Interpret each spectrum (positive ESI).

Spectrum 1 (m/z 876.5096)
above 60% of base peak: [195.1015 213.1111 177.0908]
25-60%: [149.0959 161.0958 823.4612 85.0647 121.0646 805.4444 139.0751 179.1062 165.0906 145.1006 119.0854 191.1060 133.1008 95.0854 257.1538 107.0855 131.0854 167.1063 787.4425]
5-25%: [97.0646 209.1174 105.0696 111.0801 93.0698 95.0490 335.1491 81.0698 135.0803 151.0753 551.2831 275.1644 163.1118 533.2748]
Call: [M+NH4]+ of C47H70O14; a weak lead is CC1=CC(C)CC2(C)CCC(O2)C23CCC(C)(CC(O2)C2OC(C)(CC2=O)C2OC4(CCCC(O4)C(C)C(=O)OC4CC(C5(O)OCCC(C)C5O)OC4C=C1)CCC2O)O3 or something close to it. Observed at 614 s.

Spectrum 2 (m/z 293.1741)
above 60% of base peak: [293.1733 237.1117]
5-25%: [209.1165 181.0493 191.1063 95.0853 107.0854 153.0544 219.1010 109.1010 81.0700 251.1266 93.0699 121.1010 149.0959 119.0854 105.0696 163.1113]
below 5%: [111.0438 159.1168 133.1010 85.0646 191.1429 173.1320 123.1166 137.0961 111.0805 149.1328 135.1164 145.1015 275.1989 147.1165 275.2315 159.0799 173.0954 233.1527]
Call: Neutral losses: C4H8 to 237.1117. Likely formula C17H24O4 ([M+H]+, ion C17H25O4+). A better scan would help confirm this. Observed at 630 s.
Candidates for C17H24O4 [M+H]+, with the chance of each: COC(=O)CCCC(=O)c1cc(C(C)C)c(OC)cc1C (0.09); methyl 5-(4-ethoxy-2,3,6-trimethylphenyl)-5-oxopentanoate, CCOc1cc(C)c(C(=O)CCCC(=O)OC)c(C)c1C (0.05); other (0.86)

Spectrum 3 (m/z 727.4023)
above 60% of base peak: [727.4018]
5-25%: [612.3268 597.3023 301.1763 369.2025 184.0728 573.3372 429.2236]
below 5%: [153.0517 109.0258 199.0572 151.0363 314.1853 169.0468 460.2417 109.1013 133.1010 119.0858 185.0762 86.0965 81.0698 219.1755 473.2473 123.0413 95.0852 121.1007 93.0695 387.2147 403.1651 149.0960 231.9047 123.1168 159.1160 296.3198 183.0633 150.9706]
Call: Small ions: 119.0858 C9H11+, 109.1013 C8H13+, 95.0852 C7H11+, 86.0965 C5H12N+, 81.0698 C6H9+. Tentative formulas, best first: C39H60NaO11+ 0.14. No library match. Observed at 632 s.

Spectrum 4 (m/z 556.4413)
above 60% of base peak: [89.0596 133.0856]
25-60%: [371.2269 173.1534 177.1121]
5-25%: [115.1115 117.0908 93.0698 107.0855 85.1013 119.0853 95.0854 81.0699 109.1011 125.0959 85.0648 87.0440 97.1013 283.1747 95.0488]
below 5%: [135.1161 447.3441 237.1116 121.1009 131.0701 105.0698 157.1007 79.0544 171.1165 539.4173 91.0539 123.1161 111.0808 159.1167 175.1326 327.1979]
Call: [M+NH4]+ of C28H58O9; a weak lead is Octaethylene glycol monododecyl ether, CCCCCCCCCCCCOCCOCCOCCOCCOCCOCCOCCOCCO or something close to it. Class: Organooxygen compounds. Observed at 634 s.
Candidates for C28H58O9 [M+NH4]+, with the chance of each: Octaethylene glycol monododecyl ether, CCCCCCCCCCCCOCCOCCOCCOCCOCCOCCOCCOCCO (0.68); other (0.32)

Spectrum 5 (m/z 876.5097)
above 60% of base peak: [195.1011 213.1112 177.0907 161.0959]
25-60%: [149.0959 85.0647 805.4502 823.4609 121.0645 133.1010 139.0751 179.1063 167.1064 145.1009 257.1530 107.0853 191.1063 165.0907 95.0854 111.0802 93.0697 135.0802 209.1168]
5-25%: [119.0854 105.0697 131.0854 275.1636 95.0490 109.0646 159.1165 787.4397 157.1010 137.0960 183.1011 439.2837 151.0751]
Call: [M+NH4]+ of C47H70O14; a weak lead is CC1=CC(C)CC2(C)CCC(O2)C23CCC(C)(CC(O2)C2OC(C)(CC2=O)C2OC4(CCCC(O4)C(C)C(=O)OC4CC(C5(O)OCCC(C)C5O)OC4C=C1)CCC2O)O3 or something close to it. Observed at 637 s.

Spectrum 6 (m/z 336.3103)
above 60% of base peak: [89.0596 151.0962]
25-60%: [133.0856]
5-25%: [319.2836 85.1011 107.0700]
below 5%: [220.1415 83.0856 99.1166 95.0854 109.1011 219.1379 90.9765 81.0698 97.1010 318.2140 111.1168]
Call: Neutral losses: NH3 to 319.2836. Likely Triethylene Glycol Monododecyl Ether, CCCCCCCCCCCCOCCOCCOCCO or a close isomer (C18H38O4, [M+NH4]+). Class: Organooxygen compounds. Observed at 643 s.
Candidates for C18H38O4 [M+NH4]+, with the chance of each: Triethylene Glycol Monododecyl Ether, CCCCCCCCCCCCOCCOCCOCCO (0.72); 2-[2-[2-(10-methylundecoxy)ethoxy]ethoxy]ethanol, CC(C)CCCCCCCCCOCCOCCOCCO (0.06); 2-[2-[2-(3-methylundecoxy)ethoxy]ethoxy]ethanol, CCCCCCCCC(C)CCOCCOCCOCCO (0.05); 2-[2-[2-(9-methylundecoxy)ethoxy]ethoxy]ethanol, CCC(C)CCCCCCCCOCCOCCOCCO (0.04); 2-[2-[2-(5-methylundecoxy)ethoxy]ethoxy]ethanol, CCCCCCC(C)CCCCOCCOCCOCCO (0.03); other (0.10)

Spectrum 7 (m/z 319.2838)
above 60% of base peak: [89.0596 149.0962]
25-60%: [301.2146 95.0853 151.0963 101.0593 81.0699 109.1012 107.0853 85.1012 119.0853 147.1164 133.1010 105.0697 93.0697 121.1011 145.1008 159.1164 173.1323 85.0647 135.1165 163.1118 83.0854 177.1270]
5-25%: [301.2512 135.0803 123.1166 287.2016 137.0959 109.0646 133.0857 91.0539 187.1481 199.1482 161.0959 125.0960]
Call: Likely Triethylene Glycol Monododecyl Ether, CCCCCCCCCCCCOCCOCCOCCO or a close isomer (C18H38O4, [M+H]+). Class: Organooxygen compounds. A better scan would help confirm this. Observed at 645 s.
Candidates for C18H38O4 [M+H]+, with the chance of each: Triethylene Glycol Monododecyl Ether, CCCCCCCCCCCCOCCOCCOCCO (0.72); other (0.28)

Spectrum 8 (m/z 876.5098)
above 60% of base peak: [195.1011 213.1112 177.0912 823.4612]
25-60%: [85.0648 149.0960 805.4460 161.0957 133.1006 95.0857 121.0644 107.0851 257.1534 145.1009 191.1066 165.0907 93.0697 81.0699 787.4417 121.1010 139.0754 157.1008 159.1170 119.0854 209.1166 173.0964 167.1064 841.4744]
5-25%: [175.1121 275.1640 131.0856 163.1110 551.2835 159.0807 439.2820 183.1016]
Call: Peaks explained: 823.4612 C47H67O12+, 213.1112 C11H17O4+, 195.1011 C11H15O3+, 177.0912 C11H13O2+, 149.0960 C10H13O+, 85.0648 C5H9O+. [M+NH4]+ of C47H70O14; a weak lead is CC1=CC(C)CC2(C)CCC(O2)C23CCC(C)(CC(O2)C2OC(C)(CC2=O)C2OC4(CCCC(O4)C(C)C(=O)OC4CC(C5(O)OCCC(C)C5O)OC4C=C1)CCC2O)O3 or something close to it. Observed at 650 s.

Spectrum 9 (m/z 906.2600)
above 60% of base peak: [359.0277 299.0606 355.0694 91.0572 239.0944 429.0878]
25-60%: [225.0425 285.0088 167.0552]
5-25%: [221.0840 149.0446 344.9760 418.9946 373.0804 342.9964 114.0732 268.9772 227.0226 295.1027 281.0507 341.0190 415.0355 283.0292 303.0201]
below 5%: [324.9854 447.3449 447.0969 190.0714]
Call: Likely siloxane background ion. Observed at 658 s.

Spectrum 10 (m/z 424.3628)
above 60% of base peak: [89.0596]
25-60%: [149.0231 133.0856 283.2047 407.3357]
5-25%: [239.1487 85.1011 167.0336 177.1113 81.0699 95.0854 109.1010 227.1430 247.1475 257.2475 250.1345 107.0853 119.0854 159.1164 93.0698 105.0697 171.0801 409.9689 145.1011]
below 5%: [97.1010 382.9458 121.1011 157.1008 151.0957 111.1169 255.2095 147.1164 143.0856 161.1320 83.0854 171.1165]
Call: Neutral losses: NH3 to 407.3357. [M+NH4]+ of C22H46O6; a weak lead is Laureth-5, CCCCCCCCCCCCOCCOCCOCCOCCOCCO or something close to it. Class: Organooxygen compounds. A better scan would help confirm this. Observed at 661 s.
Candidates for C22H46O6 [M+NH4]+, with the chance of each: Laureth-5, CCCCCCCCCCCCOCCOCCOCCOCCOCCO (0.64); other (0.36)

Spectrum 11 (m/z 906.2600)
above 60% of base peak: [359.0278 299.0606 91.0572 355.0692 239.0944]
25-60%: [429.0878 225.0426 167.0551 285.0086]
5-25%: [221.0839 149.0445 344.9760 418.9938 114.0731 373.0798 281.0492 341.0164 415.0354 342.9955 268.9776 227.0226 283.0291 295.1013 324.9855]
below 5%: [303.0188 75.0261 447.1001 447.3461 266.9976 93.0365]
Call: Likely siloxane background ion. Observed at 663 s.

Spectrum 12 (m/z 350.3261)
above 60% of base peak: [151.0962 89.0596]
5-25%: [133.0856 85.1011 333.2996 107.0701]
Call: Peaks explained: 333.2996 C19H41O4+, 151.0962 C6H15O4+, 107.0701 C4H11O3+, 85.1011 C6H13+. [M+NH4]+ of C19H40O4; a weak lead is 2-[2-(2-tridecoxyethoxy)ethoxy]ethanol, CCCCCCCCCCCCCOCCOCCOCCO or something close to it. Class: Organooxygen compounds. Observed at 663 s.
Candidates for C19H40O4 [M+NH4]+, with the chance of each: 2-[2-(2-tridecoxyethoxy)ethoxy]ethanol, CCCCCCCCCCCCCOCCOCCOCCO (0.56); 2-[2-[2-(11-methyldodecoxy)ethoxy]ethoxy]ethanol, CC(C)CCCCCCCCCCOCCOCCOCCO (0.07); other (0.37)

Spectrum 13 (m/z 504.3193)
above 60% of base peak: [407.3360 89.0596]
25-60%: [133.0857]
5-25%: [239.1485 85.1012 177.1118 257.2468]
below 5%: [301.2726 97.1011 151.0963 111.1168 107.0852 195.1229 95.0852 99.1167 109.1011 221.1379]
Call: Likely C12-alkyl-5-ethoxy-sulfate, CCCCCCCCCCCCOCCOCCOCCOCCOCCOS(=O)(=O)O or a close isomer (C22H46O9S, [M+NH4]+). Class: Organic sulfuric acids and derivatives. Observed at 668 s.
Candidates for C22H46O9S [M+NH4]+, with the chance of each: C12-alkyl-5-ethoxy-sulfate, CCCCCCCCCCCCOCCOCCOCCOCCOCCOS(=O)(=O)O (0.74); other (0.26)

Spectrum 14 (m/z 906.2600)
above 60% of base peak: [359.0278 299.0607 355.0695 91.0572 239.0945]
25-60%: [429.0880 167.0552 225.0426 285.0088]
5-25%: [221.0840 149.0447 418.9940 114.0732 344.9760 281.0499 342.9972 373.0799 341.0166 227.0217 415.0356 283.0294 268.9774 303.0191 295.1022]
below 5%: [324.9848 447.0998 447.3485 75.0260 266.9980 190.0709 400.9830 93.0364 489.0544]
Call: Likely siloxane background ion. Observed at 669 s.

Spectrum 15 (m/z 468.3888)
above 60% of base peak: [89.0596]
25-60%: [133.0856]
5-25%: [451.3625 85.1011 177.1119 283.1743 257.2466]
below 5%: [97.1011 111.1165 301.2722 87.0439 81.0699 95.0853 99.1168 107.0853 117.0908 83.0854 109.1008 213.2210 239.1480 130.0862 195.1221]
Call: Neutral losses: NH3 to 451.3625. Likely formula C24H50O7 ([M+NH4]+, ion C24H54NO7+). Class: Organooxygen compounds. Observed at 670 s.
Candidates for C24H50O7 [M+NH4]+, with the chance of each: Hexaethylene glycol monododecyl ether, CCCCCCCCCCCCOCCOCCOCCOCCOCCOCCO (0.38); CCCCCCCCCCC(C)OCCOCCOCCOCCOCCOCCO (in silico) (0.05); other (0.57)

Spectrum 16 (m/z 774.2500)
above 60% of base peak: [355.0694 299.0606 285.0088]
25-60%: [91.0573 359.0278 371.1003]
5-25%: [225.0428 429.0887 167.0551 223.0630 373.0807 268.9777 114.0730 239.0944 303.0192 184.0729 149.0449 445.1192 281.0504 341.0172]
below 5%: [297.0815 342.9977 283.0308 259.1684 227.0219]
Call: Likely siloxane background ion. Observed at 674 s.
